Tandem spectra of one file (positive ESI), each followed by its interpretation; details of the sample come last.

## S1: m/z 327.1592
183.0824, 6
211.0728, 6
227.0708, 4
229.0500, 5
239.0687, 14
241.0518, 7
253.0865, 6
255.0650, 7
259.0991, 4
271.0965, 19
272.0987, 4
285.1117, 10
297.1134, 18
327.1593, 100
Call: Ion formula C20H23O4+; adduct and structure open. A better scan would help confirm this. Retention time: 9.0 min.

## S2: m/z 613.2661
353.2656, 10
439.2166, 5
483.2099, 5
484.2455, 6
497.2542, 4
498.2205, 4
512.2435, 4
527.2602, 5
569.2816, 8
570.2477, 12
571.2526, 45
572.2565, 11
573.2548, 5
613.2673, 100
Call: Best ion formula, uncertain: C34H37N4O7+. Retention time: 9.1 min.

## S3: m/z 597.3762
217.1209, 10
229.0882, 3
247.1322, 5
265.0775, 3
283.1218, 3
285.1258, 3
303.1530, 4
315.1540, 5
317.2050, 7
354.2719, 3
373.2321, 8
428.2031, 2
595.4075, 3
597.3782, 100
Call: Best ion formula, uncertain: C34H54NaO7+. A better scan would help confirm this. Retention time: 9.1 min.

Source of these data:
Source: Citrus sinensis
Instrument: maXis 4G
Preparation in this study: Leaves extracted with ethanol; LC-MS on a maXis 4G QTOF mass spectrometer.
Material: leaf
Extract: ethanol
Method: maXis 4G LC-MS
Project: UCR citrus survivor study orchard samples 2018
